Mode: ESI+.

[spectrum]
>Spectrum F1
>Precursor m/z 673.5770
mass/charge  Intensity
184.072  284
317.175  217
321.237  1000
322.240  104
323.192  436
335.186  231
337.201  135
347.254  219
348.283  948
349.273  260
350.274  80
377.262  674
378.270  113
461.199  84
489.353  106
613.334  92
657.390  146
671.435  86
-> Likely the lipid NAE 18:1 (C20H39NO2, [2M+Na]+). This ion alone may not settle the call. RT = 7.8 min.
Fragment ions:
377.262 C21H38NaO4+
348.283 C20H39NNaO2+
321.237 C18H34NaO3+

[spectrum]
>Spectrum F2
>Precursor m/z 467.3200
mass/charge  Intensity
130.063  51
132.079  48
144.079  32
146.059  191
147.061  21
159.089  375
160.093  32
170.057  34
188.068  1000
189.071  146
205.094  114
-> Tentatively the lipid FA 18:2 amide of tryptophan (C29H42N2O3, [M+H]+). RT = 7.9 min.
Fragment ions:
205.094 C11H13N2O2+
188.068 C11H10NO2+
159.089 C10H11N2+
146.059 C9H8NO+
132.079 C9H10N+
130.063 C9H8N+

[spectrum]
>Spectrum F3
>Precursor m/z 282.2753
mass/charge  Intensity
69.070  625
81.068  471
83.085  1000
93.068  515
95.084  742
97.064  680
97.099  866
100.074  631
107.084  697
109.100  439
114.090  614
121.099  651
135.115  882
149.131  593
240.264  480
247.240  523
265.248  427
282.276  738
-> Tentatively the lipid FA 18:1 amide (C18H35NO, [M+H]+). RT = 8.1 min.
Fragment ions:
282.276 C18H36NO+ precursor
247.240 C18H31+ loss of H2O + NH3
149.131 C11H17+
135.115 C10H15+
121.099 C9H13+
114.090 C6H12NO+
109.100 C8H13+
107.084 C8H11+
100.074 C5H10NO+
97.099 C7H13+
97.064 C6H9O+
95.084 C7H11+
93.068 C7H9+
83.085 C6H11+
81.068 C6H9+
69.070 C5H9+

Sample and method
Source given for the study: food metagenome
Instrument: maXis
Preparation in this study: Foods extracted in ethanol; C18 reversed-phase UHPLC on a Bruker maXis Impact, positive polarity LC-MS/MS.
Sample: extract: ethanol; dose: 1x dilution; material: food; method: C18 RP-UHPLC, positive mode, maXis Impact
Title: FOOD Project - Plate 1
MassIVE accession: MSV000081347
